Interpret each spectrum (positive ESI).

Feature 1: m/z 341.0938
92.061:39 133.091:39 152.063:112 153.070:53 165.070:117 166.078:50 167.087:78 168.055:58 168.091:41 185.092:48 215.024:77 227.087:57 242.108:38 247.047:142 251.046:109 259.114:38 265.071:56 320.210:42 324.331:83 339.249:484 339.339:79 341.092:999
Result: Tentative composition C19H18O4P+. It comes off at 6.4 min.

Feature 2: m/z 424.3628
89.060:108 99.120:51 113.131:35 133.087:334 169.193:35 174.071:44 177.113:112 195.125:61 221.138:60 239.148:280[C10H23O6+] 243.149:34 245.158:83 301.269:34 323.309:36 324.326:154[C21H42NO+] 363.305:102 364.321:33 407.337:999[C22H47O6+ loss of NH3] 408.340:304 409.337:41 422.354:44 424.362:104
Result: [M+NH4]+ of C22H46O6; probably Laureth-5, CCCCCCCCCCCCOCCOCCOCCOCCOCCO or a near isomer. Likely class: Organooxygen compounds. Confidence 0.77. It comes off at 6.6 min.
Structure candidates for C22H46O6 [M+NH4]+, most likely first: 77% Laureth-5, CCCCCCCCCCCCOCCOCCOCCOCCOCCO; 3% CCCCCCCCC(C)CCOCCOCCOCCOCCOCCO; 20% not listed

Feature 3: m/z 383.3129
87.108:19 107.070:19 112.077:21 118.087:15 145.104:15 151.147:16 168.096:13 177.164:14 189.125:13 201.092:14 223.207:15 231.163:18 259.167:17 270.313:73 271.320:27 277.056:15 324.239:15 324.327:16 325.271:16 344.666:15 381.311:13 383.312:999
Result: Mass differences fit C3H9N to 324.239. Small ions: 151.147 C11H19+, 118.087 C5H12NO2+, 107.070 C4H11O3+. No confident formula. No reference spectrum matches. It comes off at 7.4 min.

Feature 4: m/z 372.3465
88.077:125 90.082:31 97.106:29 106.087:876[C4H12NO2+] 107.087:27 109.102:25 112.079:24 116.071:133[C5H10NO2+] 134.082:48 147.120:28 159.105:29 209.198:28 217.189:24 311.291:253 312.294:84 313.177:26 313.296:24 341.183:26 354.332:45 370.304:39 370.384:34 372.346:999[C22H46NO3+ precursor]
Result: [M+H]+ of C22H45NO3; a weak lead is N,N-bis(2-hydroxyethyl)octadecanamide, CCCCCCCCCCCCCCCCCC(=O)N(CCO)CCO or something close to it. Likely class: Fatty Acyls. A better scan would help confirm this. Confidence 0.67. It comes off at 7.5 min.
Structure candidates for C22H45NO3 [M+H]+, most likely first: 67% N,N-bis(2-hydroxyethyl)octadecanamide, CCCCCCCCCCCCCCCCCC(=O)N(CCO)CCO; 33% not listed

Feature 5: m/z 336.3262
95.086:219[C7H11+] 97.101:99[C7H13+] 109.102:94 111.117:80[C8H15+] 114.090:120 121.101:73[C9H13+] 123.081:94[C8H11O+] 123.116:114[C9H15+] 135.116:89[C10H15+] 137.132:127[C10H17+] 149.136:80 175.147:90[C13H19+] 198.183:95 207.170:82 231.212:74 240.233:72[C15H30NO+ loss of C7H12] 254.244:76 301.289:203[C22H37+ loss of H2O + NH3] 302.294:70 319.300:662[C22H39O+ loss of NH3] 320.302:201 336.326:999[C22H42NO+ precursor]
Result: Tentatively the lipid FA 22:2 amide (C22H41NO, [M+H]+). Confidence 0.75. It comes off at 8.2 min.

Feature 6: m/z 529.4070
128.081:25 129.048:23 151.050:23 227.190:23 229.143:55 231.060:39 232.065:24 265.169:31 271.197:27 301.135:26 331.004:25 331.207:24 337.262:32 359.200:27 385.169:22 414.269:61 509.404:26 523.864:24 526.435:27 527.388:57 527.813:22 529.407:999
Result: Tentative composition C28H58NaO7+. This ion alone may not settle the call. It comes off at 8.2 min.

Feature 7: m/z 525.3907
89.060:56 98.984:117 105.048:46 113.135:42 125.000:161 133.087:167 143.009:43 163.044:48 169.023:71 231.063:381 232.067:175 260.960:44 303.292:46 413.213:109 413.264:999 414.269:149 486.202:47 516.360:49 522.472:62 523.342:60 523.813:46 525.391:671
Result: Small ions: 169.023 C6H5N2O4+, 133.087 C6H13O3+, 89.060 C4H9O2+. No confident formula. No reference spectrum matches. It comes off at 8.3 min.

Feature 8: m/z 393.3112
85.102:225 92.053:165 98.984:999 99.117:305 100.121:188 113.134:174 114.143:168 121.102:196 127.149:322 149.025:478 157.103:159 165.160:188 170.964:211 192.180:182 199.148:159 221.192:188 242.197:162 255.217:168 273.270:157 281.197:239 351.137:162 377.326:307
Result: Small ions: 121.102 C9H13+, 99.117 C7H15+, 85.102 C6H13+. No confident formula. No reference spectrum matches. It comes off at 8.3 min.

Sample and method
Organism or sample type: Homo sapiens
MS platform: maXis
Preparation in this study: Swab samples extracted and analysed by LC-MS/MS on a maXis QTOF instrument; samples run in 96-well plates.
Material: skin of right hand
Data set: Amazon skin and environmental samples
Tags: Amazon, skin, environment
MassIVE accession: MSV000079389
